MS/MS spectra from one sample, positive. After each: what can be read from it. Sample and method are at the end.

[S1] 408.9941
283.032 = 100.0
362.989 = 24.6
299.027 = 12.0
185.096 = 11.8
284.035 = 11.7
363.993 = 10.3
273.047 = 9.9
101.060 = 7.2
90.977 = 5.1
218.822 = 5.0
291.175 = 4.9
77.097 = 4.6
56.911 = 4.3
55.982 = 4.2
Losses from the precursor: CH2O2 to 362.989. By mass alone: 101.060 C5H9O2+. tR 4.0 min.

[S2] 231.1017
185.097 = 100.0 (C13H13O+)
128.951 = 17.8
186.100 = 14.1
213.923 = 7.4
170.073 = 7.0
190.988 = 4.9
146.961 = 4.0
88.969 = 3.6
208.956 = 3.6
135.946 = 3.4
231.101 = 3.3 (C14H15O3+ (precursor))
158.962 = 3.2
194.942 = 3.2
177.222 = 3.1
190.945 = 3.0
118.150 = 2.8
185.056 = 2.7
55.935 = 2.6
220.056 = 2.5
97.064 = 2.5
135.179 = 2.4
70.044 = 2.4
132.087 = 2.3
C14H15O3+; most likely C14H14O3 as [M+H]+. No structure assigned. This spectrum alone may not be enough to confirm it. Estimated probability 0.70. tR 8.8 min.

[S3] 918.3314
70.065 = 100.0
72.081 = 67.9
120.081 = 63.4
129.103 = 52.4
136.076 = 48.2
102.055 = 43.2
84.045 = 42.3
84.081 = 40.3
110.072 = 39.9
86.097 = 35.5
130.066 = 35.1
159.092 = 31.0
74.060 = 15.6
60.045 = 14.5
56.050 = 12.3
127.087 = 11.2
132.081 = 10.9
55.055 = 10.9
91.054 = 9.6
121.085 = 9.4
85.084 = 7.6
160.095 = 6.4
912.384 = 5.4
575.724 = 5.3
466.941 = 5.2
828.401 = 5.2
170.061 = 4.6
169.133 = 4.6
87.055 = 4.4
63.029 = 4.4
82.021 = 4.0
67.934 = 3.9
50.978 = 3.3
By mass alone: 159.092 C10H11N2+, 136.076 C8H10NO+, 132.081 C9H10N+, 130.066 C9H8N+, 129.103 C6H13N2O+, 127.087 C6H11N2O+, 120.081 C8H10N+, 110.072 C5H8N3+, 102.055 C4H8NO2+, 91.054 C7H7+, 86.097 C5H12N+, 84.081 C5H10N+, 84.045 C4H6NO+, 74.060 C3H8NO+, 72.081 C4H10N+, 70.065 C4H8N+, 60.045 C2H6NO+, 56.050 C3H6N+, 55.055 C4H7+. tR 3.8 min.

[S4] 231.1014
185.097 = 100.0 (C13H13O+)
186.100 = 17.3
184.889 = 6.7
58.066 = 4.9
128.951 = 4.3
231.102 = 4.2 (C14H15O3+ (precursor))
170.073 = 4.1
164.930 = 2.6
167.962 = 2.6
155.070 = 2.5
123.972 = 2.5
97.065 = 2.4
211.142 = 2.3
95.086 = 2.3
148.087 = 2.2
87.096 = 2.0
Best ion formula, uncertain: C14H15O3+. Possibly formed in the source. Estimated probability 0.70. tR 4.6 min.

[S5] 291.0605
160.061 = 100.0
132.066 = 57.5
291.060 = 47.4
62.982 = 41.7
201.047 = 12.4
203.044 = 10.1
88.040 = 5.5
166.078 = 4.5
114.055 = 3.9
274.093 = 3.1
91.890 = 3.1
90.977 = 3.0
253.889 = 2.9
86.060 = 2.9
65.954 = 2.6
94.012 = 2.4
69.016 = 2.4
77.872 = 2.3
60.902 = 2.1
By mass alone: 160.061 C6H10NO4+, 132.066 C5H10NO3+, 88.040 C3H6NO2+. tR 3.6 min.

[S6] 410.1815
185.097 = 100.0 (C13H13O+)
231.102 = 22.2 (C14H15O3+)
186.100 = 10.2
189.772 = 4.0
104.846 = 3.8
383.018 = 3.7
391.154 = 3.7
317.845 = 3.7
132.840 = 3.7
129.960 = 3.6
169.064 = 3.6
115.955 = 3.6
374.204 = 3.5
194.094 = 3.5
223.268 = 3.5
68.933 = 3.3
117.948 = 3.2
152.850 = 3.2
179.818 = 3.2
113.029 = 3.1
68.921 = 3.1
Best ion formula, uncertain: C20H28NO8+. Estimated probability 0.77. tR 3.5 min.

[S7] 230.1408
185.097 = 100.0
230.140 = 76.5 (C12H16N5+ (precursor))
188.106 = 52.1 (C10H12N4+•)
147.067 = 41.7 (C7H7N4+)
189.115 = 28.9
190.109 = 24.9 (C9H12N5+)
148.087 = 24.7 (C8H10N3+)
149.083 = 24.0 (C7H9N4+)
122.071 = 14.4 (C6H8N3+)
195.139 = 13.7
163.098 = 12.7 (C8H11N4+)
187.098 = 12.1
188.094 = 10.8 (C9H10N5+)
108.055 = 9.9 (C5H6N3+)
110.072 = 9.4 (C5H8N3+)
120.056 = 8.7 (C6H6N3+)
186.100 = 8.6
56.050 = 8.2 (C3H6N+)
161.083 = 7.9 (C8H9N4+)
148.075 = 7.7
173.082 = 7.6 (C9H9N4+)
68.050 = 7.6 (C4H6N+)
189.089 = 7.5
191.118 = 7.4
91.889 = 7.4
172.087 = 7.3 (C10H10N3+)
217.754 = 7.3
111.092 = 7.1 (C6H11N2+)
121.076 = 7.1 (C7H9N2+)
81.045 = 6.7 (C4H5N2+)
174.103 = 6.4 (C10H12N3+)
147.079 = 6.2
149.095 = 6.2
183.220 = 6.1
73.087 = 6.0
205.859 = 5.8
Best ion formula, uncertain: C12H16N5+. A better scan would help confirm this. Estimated probability 0.67. tR 8.0 min.

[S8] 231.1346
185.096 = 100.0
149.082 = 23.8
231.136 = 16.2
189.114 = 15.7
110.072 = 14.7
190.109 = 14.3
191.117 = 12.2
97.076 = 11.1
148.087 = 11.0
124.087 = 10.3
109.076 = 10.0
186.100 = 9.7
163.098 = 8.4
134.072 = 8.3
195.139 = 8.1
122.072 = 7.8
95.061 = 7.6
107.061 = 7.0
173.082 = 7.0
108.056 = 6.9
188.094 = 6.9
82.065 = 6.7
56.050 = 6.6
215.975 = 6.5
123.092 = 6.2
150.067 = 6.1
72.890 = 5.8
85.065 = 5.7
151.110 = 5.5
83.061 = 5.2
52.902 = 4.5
By mass alone: 173.082 C9H9N4+, 149.082 C7H9N4+, 148.087 C8H10N3+, 134.072 C7H8N3+, 124.087 C6H10N3+, 122.072 C6H8N3+, 110.072 C5H8N3+, 109.076 C6H9N2+, 108.056 C5H6N3+, 97.076 C5H9N2+, 95.061 C5H7N2+, 85.065 C5H9O+, 83.061 C4H7N2+, 82.065 C5H8N+, 56.050 C3H6N+. tR 7.8 min.

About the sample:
Organism or sample type: Homo sapiens
MS platform: Q Exactive
Study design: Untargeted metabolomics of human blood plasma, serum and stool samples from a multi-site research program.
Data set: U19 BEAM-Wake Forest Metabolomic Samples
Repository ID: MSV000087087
